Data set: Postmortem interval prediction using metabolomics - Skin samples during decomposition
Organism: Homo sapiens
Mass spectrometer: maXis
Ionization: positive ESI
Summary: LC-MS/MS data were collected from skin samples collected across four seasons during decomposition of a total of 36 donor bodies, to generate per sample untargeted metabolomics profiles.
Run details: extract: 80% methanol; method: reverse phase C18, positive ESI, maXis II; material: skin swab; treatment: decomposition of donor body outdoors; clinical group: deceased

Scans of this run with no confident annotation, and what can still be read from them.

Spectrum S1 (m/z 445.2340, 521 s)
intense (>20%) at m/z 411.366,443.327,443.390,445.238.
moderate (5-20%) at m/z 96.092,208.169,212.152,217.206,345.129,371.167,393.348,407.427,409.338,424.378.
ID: No confident match or formula.

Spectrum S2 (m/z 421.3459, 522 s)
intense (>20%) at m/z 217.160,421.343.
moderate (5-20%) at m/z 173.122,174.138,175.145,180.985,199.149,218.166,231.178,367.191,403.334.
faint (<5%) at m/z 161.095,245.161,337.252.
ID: Best ion formula, uncertain: C30H45O+.
Assigned peaks: 421.343 precursor | 403.334 C30H43+ (H2O lost) | 337.252 C24H33O+ (C6H12 lost) | 217.160 C15H21O+ | 199.149 C15H19+ | 161.095 C11H13O+

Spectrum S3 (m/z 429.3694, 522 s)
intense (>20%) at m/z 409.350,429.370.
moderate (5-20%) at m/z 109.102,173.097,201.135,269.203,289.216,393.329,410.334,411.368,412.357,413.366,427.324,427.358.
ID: Best ion formula, uncertain: C29H49O2+. A better scan would help confirm this.

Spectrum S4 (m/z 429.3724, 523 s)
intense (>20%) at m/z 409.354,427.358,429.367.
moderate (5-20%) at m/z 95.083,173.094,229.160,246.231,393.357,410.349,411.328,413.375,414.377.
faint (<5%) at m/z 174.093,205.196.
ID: Not annotated.

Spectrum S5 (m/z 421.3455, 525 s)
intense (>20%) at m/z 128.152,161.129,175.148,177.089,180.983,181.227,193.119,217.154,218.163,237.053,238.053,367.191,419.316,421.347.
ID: Best ion formula, uncertain: C30H45O+. A better scan would help confirm this. Much of the strong signal is not assigned to this ion.

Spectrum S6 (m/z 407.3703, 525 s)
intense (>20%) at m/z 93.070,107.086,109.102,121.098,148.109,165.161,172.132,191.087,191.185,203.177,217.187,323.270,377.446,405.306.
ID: Best ion formula, uncertain: C30H47+. A better scan would help confirm this. Much of the strong signal is not assigned to this ion.

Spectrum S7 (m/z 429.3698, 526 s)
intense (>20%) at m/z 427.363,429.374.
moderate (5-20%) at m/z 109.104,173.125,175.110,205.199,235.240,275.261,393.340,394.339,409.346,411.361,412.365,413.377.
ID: Best ion formula, uncertain: C29H49O2+. A better scan would help confirm this.

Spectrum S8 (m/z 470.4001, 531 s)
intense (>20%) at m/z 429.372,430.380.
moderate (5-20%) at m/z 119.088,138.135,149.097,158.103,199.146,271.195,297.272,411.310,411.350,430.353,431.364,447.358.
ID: Candidate ion formulas, none certain: C31H52NO2+ (score 0.37, explains 48%).

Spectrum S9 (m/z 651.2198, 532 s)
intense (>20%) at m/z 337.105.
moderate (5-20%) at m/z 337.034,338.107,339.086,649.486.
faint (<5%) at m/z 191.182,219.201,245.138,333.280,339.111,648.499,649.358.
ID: Composition C36H36NaO10+; not identified further. A better scan would help confirm this.

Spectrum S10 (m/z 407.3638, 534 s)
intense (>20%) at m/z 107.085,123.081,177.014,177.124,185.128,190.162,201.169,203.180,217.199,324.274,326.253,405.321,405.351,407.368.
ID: Best ion formula, uncertain: C30H47+. A better scan would help confirm this. Much of the strong signal is not assigned to this ion.

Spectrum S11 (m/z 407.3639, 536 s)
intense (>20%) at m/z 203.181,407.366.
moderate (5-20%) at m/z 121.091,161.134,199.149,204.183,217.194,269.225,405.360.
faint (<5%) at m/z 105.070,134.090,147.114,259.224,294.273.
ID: Best ion formula, uncertain: C30H47+. A better scan would help confirm this.

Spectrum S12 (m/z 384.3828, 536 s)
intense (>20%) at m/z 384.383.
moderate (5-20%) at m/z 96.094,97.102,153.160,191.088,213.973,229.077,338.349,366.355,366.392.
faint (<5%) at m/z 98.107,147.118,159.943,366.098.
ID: Best ion formula, uncertain: C24H50NO2+. A better scan would help confirm this.

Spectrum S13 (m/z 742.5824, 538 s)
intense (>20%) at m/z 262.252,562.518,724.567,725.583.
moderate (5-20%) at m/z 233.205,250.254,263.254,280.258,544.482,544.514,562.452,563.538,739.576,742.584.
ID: Likely the lipid HexCer 36:2;O3 (C42H79NO9, [M+H]+).
Assigned peaks: 742.584 precursor | 724.567 C42H78NO8+ (H2O lost) | 563.538 C37H71O3+ | 562.518 C36H68NO3+ | 544.514 C36H66NO2+ | 262.252 C18H32N+ | 250.254 C17H32N+

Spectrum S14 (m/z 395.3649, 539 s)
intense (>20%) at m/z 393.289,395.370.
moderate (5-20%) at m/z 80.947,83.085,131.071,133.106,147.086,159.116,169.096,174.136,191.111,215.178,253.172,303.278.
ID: Best ion formula, uncertain: C29H47+. This spectrum alone may not be enough to confirm it.

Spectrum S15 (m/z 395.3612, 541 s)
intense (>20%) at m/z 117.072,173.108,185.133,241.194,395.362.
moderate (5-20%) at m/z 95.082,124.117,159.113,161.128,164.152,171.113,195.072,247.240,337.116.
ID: Candidate ion formulas, none certain: C24H47N2O2+ (score 0.22, explains 56%).

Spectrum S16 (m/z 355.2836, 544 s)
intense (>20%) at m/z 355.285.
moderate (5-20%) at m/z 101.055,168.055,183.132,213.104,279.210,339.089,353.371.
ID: Best ion formula, uncertain: C21H39O4+. A better scan would help confirm this.

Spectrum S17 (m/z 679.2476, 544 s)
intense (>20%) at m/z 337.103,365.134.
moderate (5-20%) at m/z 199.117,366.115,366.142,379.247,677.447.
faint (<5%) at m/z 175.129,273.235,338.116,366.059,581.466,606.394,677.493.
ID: No annotation.

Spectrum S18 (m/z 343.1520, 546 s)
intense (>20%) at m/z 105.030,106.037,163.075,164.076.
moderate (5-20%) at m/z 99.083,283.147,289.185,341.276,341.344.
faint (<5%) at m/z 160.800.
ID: Composition C20H23O5+; not identified further. A better scan would help confirm this.

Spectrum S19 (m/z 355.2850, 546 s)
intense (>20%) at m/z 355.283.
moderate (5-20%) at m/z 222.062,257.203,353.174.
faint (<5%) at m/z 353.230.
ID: Best ion formula, uncertain: C21H39O4+. A better scan would help confirm this.

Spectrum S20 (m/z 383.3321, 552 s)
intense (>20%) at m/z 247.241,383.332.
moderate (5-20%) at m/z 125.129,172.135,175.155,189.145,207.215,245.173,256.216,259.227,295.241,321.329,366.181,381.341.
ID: Small ions: 172.135 C9H18NO2+.

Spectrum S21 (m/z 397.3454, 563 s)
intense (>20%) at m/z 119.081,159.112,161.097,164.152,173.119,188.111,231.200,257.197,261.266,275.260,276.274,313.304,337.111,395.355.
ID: Best ion formula, uncertain: C28H45O+. A better scan would help confirm this. Much of the strong signal is not assigned to this ion.

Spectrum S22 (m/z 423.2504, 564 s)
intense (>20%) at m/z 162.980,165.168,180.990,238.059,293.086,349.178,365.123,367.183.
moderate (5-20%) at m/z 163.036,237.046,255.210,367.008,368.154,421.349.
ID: Best ion formula, uncertain: C20H40O7P+.

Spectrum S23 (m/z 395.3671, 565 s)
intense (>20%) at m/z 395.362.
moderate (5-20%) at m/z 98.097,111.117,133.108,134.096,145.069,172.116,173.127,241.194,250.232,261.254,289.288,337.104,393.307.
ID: Small ions: 111.117 C8H15+, 98.097 C6H12N+.

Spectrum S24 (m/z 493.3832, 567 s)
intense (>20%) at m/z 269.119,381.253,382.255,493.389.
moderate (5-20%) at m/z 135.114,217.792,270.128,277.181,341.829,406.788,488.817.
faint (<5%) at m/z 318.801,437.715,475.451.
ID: Best ion formula, uncertain: C28H54NaO5+. A better scan would help confirm this.

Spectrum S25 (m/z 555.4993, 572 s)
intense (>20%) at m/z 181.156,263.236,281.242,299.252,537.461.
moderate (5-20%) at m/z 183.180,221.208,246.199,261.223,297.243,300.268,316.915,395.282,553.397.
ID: Best ion formula, uncertain: C34H67O5+. A better scan would help confirm this. Much of the strong signal is not assigned to this ion.

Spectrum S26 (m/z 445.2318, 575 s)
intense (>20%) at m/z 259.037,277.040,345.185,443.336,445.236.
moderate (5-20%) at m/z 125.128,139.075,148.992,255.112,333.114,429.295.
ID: Best ion formula, uncertain: C20H39NaO7P+. A better scan would help confirm this.

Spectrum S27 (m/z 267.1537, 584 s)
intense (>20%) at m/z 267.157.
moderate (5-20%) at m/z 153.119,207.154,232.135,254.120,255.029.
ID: Best ion formula, uncertain: C13H24NaO4+. A better scan would help confirm this.

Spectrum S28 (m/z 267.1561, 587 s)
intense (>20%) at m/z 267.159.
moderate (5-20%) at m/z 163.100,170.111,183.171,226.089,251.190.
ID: Best ion formula, uncertain: C15H23O4+. A better scan would help confirm this.

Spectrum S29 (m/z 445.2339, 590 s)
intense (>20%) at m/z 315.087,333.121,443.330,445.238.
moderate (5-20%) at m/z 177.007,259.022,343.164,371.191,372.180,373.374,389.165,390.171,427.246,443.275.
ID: Best ion formula, uncertain: C20H39NaO7P+. A better scan would help confirm this.
